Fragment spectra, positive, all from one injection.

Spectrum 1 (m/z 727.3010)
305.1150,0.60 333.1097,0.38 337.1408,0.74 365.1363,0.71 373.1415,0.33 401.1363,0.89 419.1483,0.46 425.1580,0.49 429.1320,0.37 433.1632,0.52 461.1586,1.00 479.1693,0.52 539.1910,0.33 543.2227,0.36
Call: Tentative composition C38H47O14+. A better scan would help confirm this. Elutes at 14.0 min.

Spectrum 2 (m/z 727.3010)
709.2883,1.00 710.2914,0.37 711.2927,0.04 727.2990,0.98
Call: Tentative composition C38H47O14+. Elutes at 14.9 min.

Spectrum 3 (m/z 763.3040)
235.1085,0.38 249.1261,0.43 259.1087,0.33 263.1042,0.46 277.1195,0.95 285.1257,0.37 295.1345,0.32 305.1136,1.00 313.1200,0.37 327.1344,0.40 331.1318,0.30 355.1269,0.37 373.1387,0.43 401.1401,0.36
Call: Tentative composition C41H47O14+. A better scan would help confirm this. Elutes at 16.0 min.

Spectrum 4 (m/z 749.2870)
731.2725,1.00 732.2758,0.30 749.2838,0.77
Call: Tentative composition C40H45O14+. Elutes at 13.4 min.

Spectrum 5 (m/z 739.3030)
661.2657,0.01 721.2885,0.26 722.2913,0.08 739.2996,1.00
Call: Tentative composition C39H47O14+. Elutes at 15.6 min.

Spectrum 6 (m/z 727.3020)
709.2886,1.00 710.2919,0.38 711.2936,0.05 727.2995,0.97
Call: Tentative composition C38H47O14+. Elutes at 14.9 min.

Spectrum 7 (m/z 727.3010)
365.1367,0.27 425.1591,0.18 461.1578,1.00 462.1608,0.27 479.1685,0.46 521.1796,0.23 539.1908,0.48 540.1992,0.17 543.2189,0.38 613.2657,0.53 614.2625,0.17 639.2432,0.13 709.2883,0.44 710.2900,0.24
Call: Tentative composition C38H47O14+. Elutes at 14.2 min.

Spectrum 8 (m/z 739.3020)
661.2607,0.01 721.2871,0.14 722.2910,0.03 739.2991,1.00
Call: Tentative composition C39H47O14+. Elutes at 15.4 min.

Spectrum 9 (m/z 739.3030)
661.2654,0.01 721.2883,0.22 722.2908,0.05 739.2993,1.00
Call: Tentative composition C39H47O14+. Elutes at 15.6 min.

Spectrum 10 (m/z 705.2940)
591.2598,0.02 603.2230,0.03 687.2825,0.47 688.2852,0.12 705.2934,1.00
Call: Ion formula C39H45O12+; adduct and structure open. Elutes at 15.7 min.

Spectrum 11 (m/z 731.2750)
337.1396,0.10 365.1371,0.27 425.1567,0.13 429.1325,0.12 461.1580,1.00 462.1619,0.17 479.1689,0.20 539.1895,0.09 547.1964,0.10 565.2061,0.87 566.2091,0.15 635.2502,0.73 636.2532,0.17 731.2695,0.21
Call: Tentative composition C40H43O13+. Another ion of the same compound would help confirm this. Elutes at 13.3 min.

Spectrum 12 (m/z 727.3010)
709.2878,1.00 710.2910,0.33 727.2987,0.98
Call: Tentative composition C38H47O14+. Elutes at 14.8 min.

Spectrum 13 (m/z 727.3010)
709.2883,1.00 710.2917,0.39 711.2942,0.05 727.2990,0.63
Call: Tentative composition C38H47O14+. Elutes at 14.1 min.

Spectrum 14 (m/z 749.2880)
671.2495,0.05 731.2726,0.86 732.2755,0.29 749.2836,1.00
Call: Tentative composition C40H45O14+. Elutes at 14.0 min.

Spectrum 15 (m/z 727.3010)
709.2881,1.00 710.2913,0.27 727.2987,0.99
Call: Tentative composition C38H47O14+. Elutes at 15.0 min.

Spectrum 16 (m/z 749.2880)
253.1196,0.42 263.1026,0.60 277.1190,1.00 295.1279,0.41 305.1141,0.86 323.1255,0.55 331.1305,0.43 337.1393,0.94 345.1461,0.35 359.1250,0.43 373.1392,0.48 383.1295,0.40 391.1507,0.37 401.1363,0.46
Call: Tentative composition C40H45O14+. A better scan would help confirm this. Much of the strong signal is not assigned to this ion. Elutes at 13.9 min.

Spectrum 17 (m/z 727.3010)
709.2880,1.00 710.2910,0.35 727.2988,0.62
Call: Tentative composition C38H47O14+. Elutes at 14.1 min.

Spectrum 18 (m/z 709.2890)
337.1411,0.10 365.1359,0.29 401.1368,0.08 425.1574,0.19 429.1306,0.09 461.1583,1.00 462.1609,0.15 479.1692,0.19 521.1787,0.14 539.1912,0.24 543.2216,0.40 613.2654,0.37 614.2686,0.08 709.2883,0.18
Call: Tentative composition C38H45O13+. Another ion of the same compound would help confirm this. Elutes at 14.1 min.

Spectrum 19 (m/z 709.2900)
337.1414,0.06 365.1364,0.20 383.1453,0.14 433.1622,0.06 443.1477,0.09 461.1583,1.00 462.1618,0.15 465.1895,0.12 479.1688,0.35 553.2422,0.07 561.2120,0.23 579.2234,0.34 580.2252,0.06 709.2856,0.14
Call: Tentative composition C38H45O13+. Another ion of the same compound would help confirm this. Elutes at 14.9 min.

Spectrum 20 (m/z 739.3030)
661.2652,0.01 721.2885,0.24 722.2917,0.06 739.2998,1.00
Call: Tentative composition C39H47O14+. Elutes at 15.5 min.

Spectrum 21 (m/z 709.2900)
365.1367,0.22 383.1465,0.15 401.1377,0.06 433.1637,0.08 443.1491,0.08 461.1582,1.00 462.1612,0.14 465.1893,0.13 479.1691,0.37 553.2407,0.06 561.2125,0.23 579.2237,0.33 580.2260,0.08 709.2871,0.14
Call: Tentative composition C38H45O13+. Another ion of the same compound would help confirm this. Elutes at 15.0 min.

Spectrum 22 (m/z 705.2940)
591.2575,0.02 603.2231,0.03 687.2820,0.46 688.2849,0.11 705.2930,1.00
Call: Main product ions: 687.2820 C39H43O11+, 603.2231 C34H35O10+, 591.2575 C34H39O9+. [M+H]+ of C39H44O12; best candidate, uncertain: xylogranin B, CCC(C)C12OC3C4(O1)C1=CC(=O)OC(c5ccoc5)C1(C)CCC4(O2)C1(C)C(CC(=O)OC)C2(C)CC1(O)C3(O)C2OC(=O)c1ccccc1. Class: Prenol lipids. Elutes at 15.8 min.
Ranked candidates for C39H44O12 [M+H]+: xylogranin B, CCC(C)C12OC3C4(O1)C1=CC(=O)OC(c5ccoc5)C1(C)CCC4(O2)C1(C)C(CC(=O)OC)C2(C)CC1(O)C3(O)C2OC(=O)c1ccccc1: 56%; none of these: 44%

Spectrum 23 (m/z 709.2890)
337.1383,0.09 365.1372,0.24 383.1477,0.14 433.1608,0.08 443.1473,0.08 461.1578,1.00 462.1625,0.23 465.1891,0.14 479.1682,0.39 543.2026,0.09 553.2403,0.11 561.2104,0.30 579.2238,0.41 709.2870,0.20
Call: Tentative composition C38H45O13+. Another ion of the same compound would help confirm this. Elutes at 15.0 min.

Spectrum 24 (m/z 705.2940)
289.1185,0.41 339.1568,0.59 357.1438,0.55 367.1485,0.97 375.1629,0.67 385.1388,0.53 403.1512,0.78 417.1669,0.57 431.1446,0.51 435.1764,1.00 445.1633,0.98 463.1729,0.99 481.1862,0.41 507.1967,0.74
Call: Ion formula C39H45O12+; adduct and structure open. A better scan would help confirm this. Elutes at 15.8 min.

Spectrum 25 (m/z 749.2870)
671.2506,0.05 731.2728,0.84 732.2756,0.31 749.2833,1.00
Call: Tentative composition C40H45O14+. Elutes at 14.0 min.

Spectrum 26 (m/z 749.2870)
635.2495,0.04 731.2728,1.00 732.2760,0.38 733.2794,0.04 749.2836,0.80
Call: Tentative composition C40H45O14+. Elutes at 13.3 min.

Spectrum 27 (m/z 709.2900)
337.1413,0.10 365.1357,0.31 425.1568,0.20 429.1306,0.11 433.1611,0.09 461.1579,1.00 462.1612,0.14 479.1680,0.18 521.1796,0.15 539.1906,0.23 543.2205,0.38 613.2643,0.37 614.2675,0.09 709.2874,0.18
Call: Tentative composition C38H45O13+. Another ion of the same compound would help confirm this. Elutes at 14.1 min.

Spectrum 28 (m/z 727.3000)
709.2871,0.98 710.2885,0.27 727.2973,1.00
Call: Tentatively CC=C(C)C(=O)OC1C2(C)CC3(O)C1(O)C1OC4(C(C)C)OC15C1=CC(=O)OC(c6ccoc6)C1(C)CCC5(O4)C3(C)C2C(OC(C)=O)C(=O)OC or a related isomer (C38H46O14, [M+H]+). Class: Prenol lipids. Elutes at 15.1 min.

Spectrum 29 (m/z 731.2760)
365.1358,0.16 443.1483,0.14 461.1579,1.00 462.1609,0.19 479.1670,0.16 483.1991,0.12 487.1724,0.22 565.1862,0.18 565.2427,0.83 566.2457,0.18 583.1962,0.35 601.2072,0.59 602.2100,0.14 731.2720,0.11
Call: Tentative composition C40H43O13+. Another ion of the same compound would help confirm this. Elutes at 14.0 min.

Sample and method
Organism: Swietenia macrophylla
Instrument: Xevo G2-S QTof
Method: UPLC Xevo G2-S QTof, ESI positive, DDA, BEH C18
Extract: dichloromethane extract, C18 SPE cleaned
Material: leaves
Dataset: Propagating annotations of molecular networks using isolated standard: The case study of the Swietenia macrophylla
